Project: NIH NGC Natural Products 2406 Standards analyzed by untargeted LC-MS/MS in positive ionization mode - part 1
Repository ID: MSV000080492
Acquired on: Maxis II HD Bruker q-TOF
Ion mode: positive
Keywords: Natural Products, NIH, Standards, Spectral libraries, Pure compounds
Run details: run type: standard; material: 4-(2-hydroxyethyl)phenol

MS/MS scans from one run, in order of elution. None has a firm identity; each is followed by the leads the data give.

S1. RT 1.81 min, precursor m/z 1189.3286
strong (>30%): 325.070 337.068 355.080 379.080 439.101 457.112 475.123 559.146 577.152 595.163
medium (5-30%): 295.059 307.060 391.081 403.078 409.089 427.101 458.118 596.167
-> Composition C54H61O30+; not identified further.
Peak assignments: 391.081 C22H15O7+; 379.080 C21H15O7+; 355.080 C19H15O7+; 325.070 C18H13O6+; 307.060 C18H11O5+; 295.059 C17H11O5+
Structure candidates for C27H30O15 [2M+H]+, most likely first: Vicenin 2, O=c1cc(-c2ccc(O)cc2)oc2c(C3OC(CO)C(O)C(O)C3O)c(O)c(C3OC(CO)C(O)C(O)C3O)c(O)c12: 0.30; O=c1c(-c2ccc(O)cc2)coc2c(C3OC(CO)C(O)C(O)C3O)c(O)c(C3OC(CO)C(O)C(O)C3O)c(O)c12: 0.15; something else: 0.55

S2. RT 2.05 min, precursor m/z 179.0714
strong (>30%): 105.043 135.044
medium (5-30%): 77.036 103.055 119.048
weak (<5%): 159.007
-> Ion formula probably C10H11O3+.
Peak assignments: 135.044 C8H7O2+ loss of C2H4O; 119.048 C8H7O+ loss of C2H4O2; 103.055 C8H7+ loss of C2H4O3

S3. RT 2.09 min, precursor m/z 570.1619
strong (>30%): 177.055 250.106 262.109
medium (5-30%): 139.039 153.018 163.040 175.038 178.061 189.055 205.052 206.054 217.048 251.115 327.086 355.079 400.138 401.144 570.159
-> Likely Purines V-VIII gallate, CCN1C(=O)CCC1c1c(O)cc(O)c2c1OC(c1cc(O)c(O)c(O)c1)C(OC(=O)c1cc(O)c(O)c(O)c1)C2 or a close isomer (C28H27NO12, [M+H]+). Class: Flavonoids.
Peak assignments: 570.159 precursor; 400.138 C21H22NO7+ loss of C7H6O5; 355.079 C19H15O7+; 327.086 C18H15O6+; 262.109 C14H16NO4+; 250.106 C13H16NO4+; 217.048 C12H9O4+; 189.055 C11H9O3+; 177.055 C10H9O3+; 175.038 C10H7O3+; 163.040 C9H7O3+; 153.018 C7H5O4+; 139.039 C7H7O3+
Structure candidates for C28H27NO12 [M+H]+, most likely first: Purines V-VIII gallate, CCN1C(=O)CCC1c1c(O)cc(O)c2c1OC(c1cc(O)c(O)c(O)c1)C(OC(=O)c1cc(O)c(O)c(O)c1)C2: 0.36; something else: 0.64

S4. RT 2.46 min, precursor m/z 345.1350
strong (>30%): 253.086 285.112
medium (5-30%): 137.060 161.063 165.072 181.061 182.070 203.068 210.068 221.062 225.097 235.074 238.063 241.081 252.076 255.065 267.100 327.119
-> C19H21O6+; most likely C19H20O6 as [M+H]+. No structure assigned.
Peak assignments: 327.119 C19H19O5+ loss of H2O; 285.112 C17H17O4+ loss of C2H4O2; 267.100 C17H15O3+ loss of C2H6O3; 255.065 C15H11O4+ loss of C4H10O2; 253.086 C16H13O3+ loss of C3H8O3; 235.074 C16H11O2+ loss of C3H10O4; 137.060 C8H9O2+

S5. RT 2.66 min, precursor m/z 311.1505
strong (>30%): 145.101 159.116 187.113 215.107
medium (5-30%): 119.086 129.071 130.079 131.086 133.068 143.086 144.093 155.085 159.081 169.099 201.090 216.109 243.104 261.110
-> C16H23O6+; most likely C16H22O6 as [M+H]+. No structure assigned.
Peak assignments: 261.110 C15H17O4+ loss of CH6O2; 243.104 C15H15O3+ loss of CH8O3; 215.107 C14H15O2+ loss of C2H8O4; 201.090 C13H13O2+ loss of C3H10O4; 187.113 C13H15O+ loss of C3H8O5; 159.116 C12H15+ loss of C4H8O6; 159.081 C11H11O+ loss of C5H12O5; 155.085 C12H11+ loss of C4H12O6; 145.101 C11H13+ loss of C5H10O6; 143.086 C11H11+ loss of C5H12O6; 131.086 C10H11+ loss of C6H12O6; 129.071 C10H9+ loss of C6H14O6; 119.086 C9H11+ loss of C7H12O6

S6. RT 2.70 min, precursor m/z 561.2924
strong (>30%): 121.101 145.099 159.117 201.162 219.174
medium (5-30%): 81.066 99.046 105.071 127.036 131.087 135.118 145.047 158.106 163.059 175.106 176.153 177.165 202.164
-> Ion formula probably C27H45O12+.
Peak assignments: 219.174 C15H23O+; 201.162 C15H21+; 177.165 C13H21+; 163.059 C6H11O5+; 159.117 C12H15+; 145.099 C11H13+; 135.118 C10H15+; 131.087 C10H11+; 121.101 C9H13+; 105.071 C8H9+; 99.046 C5H7O2+

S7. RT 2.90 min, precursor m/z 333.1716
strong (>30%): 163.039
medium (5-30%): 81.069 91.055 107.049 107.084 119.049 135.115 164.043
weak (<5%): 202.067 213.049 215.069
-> C19H25O5+; most likely C19H24O5 as [M+H]+. No structure assigned. Class: Coumarins and derivatives.
Peak assignments: 215.069 C13H11O3+ loss of C6H14O2; 163.039 C9H7O3+ loss of C10H18O2; 135.115 C10H15+ loss of C9H10O5; 119.049 C8H7O+; 107.084 C8H11+; 107.049 C7H7O+; 91.055 C7H7+; 81.069 C6H9+
Structure candidates for C19H24O5 [M+H]+, most likely first: Marmin, CC(=CCOc1ccc2ccc(=O)oc2c1)CCC(O)C(C)(C)O: 0.40; something else: 0.60

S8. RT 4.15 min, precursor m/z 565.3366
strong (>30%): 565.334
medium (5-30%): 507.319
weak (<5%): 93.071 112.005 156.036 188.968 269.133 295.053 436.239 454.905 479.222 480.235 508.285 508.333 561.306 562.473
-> Composition C29H50NaO9+; not identified further. Another ion of the same compound would help confirm this.
